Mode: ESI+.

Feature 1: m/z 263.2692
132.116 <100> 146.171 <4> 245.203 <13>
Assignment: Ion formula probably C14H35N2O2+. A better scan would help confirm this. RT = 1248 s

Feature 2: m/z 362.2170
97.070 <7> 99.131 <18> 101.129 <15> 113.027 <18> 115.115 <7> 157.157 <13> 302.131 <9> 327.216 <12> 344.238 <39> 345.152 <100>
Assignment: The ion is C17H32NO7+. A better scan would help confirm this. RT = 1261 s

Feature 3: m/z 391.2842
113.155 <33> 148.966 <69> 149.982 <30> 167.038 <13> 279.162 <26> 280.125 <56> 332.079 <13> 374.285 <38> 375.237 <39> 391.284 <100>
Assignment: Ion formula probably C24H39O4+. Some main peaks are unassigned, so the spectrum may be mixed. RT = 1267 s

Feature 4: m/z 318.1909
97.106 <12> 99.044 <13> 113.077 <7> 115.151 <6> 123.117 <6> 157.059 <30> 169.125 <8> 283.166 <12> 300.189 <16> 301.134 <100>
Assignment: The ion is C15H28NO6+. A better scan would help confirm this. Some main peaks are unassigned, so the spectrum may be mixed. RT = 1271 s

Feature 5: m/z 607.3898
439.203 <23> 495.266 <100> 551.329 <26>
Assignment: Likely formula C38H55O4P ([M+H]+, ion C38H56O4P+). (p = 0.88). RT = 1275 s.
Peak formulas, by exact mass: m/z 439.203 C26H32O4P+ (C12H24 lost) | m/z 495.266 C30H40O4P+ (C8H16 lost) | m/z 551.329 C34H48O4P+ (C4H8 lost)
Possible structures for C38H55O4P [M+H]+ (probability): CC(C)(C)c1ccc(OP(=O)(Oc2ccc(C(C)(C)C)cc2C(C)(C)C)Oc2ccc(C(C)(C)C)cc2C(C)(C)C)cc1 (in silico) 16% | (2-tert-butylphenyl) bis(2,4-ditert-butylphenyl) phosphate, CC(C)(C)c1ccc(OP(=O)(Oc2ccccc2C(C)(C)C)Oc2ccc(C(C)(C)C)cc2C(C)(C)C)c(C(C)(C)C)c1 4% | none of these 80%

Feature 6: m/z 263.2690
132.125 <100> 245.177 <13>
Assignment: Ion formula probably C14H35N2O2+. A better scan would help confirm this. (p = 0.73). RT = 1277 s

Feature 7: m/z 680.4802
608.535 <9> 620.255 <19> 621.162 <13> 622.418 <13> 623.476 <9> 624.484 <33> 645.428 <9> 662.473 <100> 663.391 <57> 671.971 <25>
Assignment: Ion formula probably C42H67NO4P+. Another ion of the same compound would help confirm this. RT = 1283 s

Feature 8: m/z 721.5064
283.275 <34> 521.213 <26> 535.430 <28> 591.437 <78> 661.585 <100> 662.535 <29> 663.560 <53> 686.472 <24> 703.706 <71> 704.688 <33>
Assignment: Ion formula probably C38H73O12+. A better scan would help confirm this. RT = 1284 s

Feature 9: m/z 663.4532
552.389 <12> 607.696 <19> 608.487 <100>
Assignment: The ion is C42H64O4P+. A better scan would help confirm this. Some main peaks are unassigned, so the spectrum may be mixed. RT = 1285 s

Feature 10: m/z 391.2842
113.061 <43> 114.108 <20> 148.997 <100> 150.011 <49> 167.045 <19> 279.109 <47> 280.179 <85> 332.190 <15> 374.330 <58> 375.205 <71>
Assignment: Ion formula probably C24H39O4+. Some main peaks are unassigned, so the spectrum may be mixed. RT = 1295 s

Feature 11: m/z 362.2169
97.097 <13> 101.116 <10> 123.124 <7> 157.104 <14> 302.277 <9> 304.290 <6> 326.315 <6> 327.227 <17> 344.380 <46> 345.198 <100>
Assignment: The ion is C17H32NO7+. A better scan would help confirm this. RT = 1300 s

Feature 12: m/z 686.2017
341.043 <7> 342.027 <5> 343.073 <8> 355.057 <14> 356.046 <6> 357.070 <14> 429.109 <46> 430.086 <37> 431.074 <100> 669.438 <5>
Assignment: Reads as siloxane background ion. A better scan would help confirm this. (p = 0.93). RT = 1309 s

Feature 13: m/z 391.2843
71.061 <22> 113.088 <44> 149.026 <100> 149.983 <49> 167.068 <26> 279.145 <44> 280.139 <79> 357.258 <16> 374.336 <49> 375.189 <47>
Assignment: Ion formula probably C24H39O4+. Some main peaks are unassigned, so the spectrum may be mixed. RT = 1315 s

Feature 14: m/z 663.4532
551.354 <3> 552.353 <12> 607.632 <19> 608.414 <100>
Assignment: Likely Tris(2,4-di-tert-butylphenyl)phosphate, CC(C)(C)c1ccc(OP(=O)(Oc2ccc(C(C)(C)C)cc2C(C)(C)C)Oc2ccc(C(C)(C)C)cc2C(C)(C)C)c(C(C)(C)C)c1 (C42H63O4P, [M+H]+). A better scan would help confirm this. (p = 0.78). RT = 1317 s.
Possible structures for C42H63O4P [M+H]+ (probability): Tris(2,4-di-tert-butylphenyl)phosphate, CC(C)(C)c1ccc(OP(=O)(Oc2ccc(C(C)(C)C)cc2C(C)(C)C)Oc2ccc(C(C)(C)C)cc2C(C)(C)C)c(C(C)(C)C)c1 78% | none of these 22%

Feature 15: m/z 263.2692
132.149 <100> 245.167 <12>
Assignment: Ion formula probably C14H35N2O2+. A better scan would help confirm this. Some main peaks are unassigned, so the spectrum may be mixed. RT = 1329 s

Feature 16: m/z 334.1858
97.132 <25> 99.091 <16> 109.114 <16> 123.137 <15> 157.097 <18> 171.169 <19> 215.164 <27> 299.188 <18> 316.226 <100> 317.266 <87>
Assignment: Ion formula probably C15H28NO7+. A better scan would help confirm this. RT = 1331 s

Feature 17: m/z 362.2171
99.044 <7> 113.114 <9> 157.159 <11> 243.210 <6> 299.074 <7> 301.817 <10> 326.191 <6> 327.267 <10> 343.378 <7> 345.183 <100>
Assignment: The ion is C17H32NO7+. A better scan would help confirm this. RT = 1332 s

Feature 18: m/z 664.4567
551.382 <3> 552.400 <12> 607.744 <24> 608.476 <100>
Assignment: Ion formula probably C42H64O4P+. The selected precursor is its M+1 isotope peak. RT = 1335 s

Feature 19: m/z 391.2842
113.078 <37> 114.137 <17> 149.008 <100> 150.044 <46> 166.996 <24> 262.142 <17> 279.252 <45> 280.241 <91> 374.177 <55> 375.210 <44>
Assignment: Ion formula probably C24H39O4+. A better scan would help confirm this. Some main peaks are unassigned, so the spectrum may be mixed. RT = 1340 s

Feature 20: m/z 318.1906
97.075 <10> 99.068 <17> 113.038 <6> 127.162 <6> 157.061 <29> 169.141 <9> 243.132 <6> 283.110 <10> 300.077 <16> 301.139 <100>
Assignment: The ion is C15H28NO6+. A better scan would help confirm this. Some main peaks are unassigned, so the spectrum may be mixed. RT = 1343 s

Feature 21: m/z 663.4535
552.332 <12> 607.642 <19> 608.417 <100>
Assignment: The ion is C42H64O4P+. A better scan would help confirm this. RT = 1347 s

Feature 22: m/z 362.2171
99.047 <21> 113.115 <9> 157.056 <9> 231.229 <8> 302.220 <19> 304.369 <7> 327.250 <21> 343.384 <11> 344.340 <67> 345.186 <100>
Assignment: The ion is C17H32NO7+. A better scan would help confirm this. RT = 1355 s

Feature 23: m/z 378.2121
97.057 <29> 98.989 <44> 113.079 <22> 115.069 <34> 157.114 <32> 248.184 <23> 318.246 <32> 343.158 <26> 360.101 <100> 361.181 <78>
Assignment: Ion formula probably C17H32NO8+. A better scan would help confirm this. RT = 1361 s

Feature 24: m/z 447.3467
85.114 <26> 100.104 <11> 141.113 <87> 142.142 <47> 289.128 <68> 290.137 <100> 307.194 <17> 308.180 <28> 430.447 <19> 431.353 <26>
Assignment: Ion formula probably C28H47O4+. A better scan would help confirm this. Some main peaks are unassigned, so the spectrum may be mixed. RT = 1362 s

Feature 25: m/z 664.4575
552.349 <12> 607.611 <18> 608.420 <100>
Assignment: Ion formula probably C42H64O4P+. The selected precursor is its M+1 isotope peak. RT = 1364 s

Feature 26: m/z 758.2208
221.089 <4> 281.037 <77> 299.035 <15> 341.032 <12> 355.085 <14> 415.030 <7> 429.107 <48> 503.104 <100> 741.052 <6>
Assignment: Reads as siloxane background ion. A better scan would help confirm this. (p = 0.93). RT = 1368 s

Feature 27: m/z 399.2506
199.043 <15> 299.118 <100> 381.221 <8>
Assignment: The ion is C18H40O7P+. A better scan would help confirm this. Some main peaks are unassigned, so the spectrum may be mixed. RT = 1371 s

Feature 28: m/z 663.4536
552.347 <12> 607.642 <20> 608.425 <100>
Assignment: The ion is C42H64O4P+. A better scan would help confirm this. RT = 1375 s

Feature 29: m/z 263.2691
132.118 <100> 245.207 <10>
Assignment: Ion formula probably C14H35N2O2+. A better scan would help confirm this. Some main peaks are unassigned, so the spectrum may be mixed. RT = 1378 s

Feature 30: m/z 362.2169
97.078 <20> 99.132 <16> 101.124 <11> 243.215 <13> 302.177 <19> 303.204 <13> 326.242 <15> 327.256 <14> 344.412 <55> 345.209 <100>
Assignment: Ion formula probably C17H32NO7+. A better scan would help confirm this. RT = 1383 s

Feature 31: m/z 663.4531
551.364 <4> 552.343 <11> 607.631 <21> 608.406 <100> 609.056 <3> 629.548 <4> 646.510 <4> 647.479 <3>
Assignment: The ion is C42H64O4P+. A better scan would help confirm this. Some main peaks are unassigned, so the spectrum may be mixed. RT = 1395 s

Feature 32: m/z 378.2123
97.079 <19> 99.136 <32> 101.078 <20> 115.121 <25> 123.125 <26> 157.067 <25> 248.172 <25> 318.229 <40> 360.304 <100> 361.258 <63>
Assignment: Ion formula probably C17H32NO8+. A better scan would help confirm this. RT = 1409 s

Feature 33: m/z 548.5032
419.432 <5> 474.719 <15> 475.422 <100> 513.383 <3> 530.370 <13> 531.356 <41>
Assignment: The ion is C35H66NO3+. A better scan would help confirm this. Some main peaks are unassigned, so the spectrum may be mixed. RT = 1411 s

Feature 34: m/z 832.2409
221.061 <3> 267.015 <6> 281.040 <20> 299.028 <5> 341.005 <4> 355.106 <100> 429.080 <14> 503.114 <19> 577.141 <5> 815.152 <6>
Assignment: Reads as siloxane background ion. A better scan would help confirm this. (p = 0.93). RT = 1416 s

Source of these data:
Acquired on: LTQ Velos ETD
Run type: blank
Method: LC-MS/MS lipidomics positive mode
Dataset: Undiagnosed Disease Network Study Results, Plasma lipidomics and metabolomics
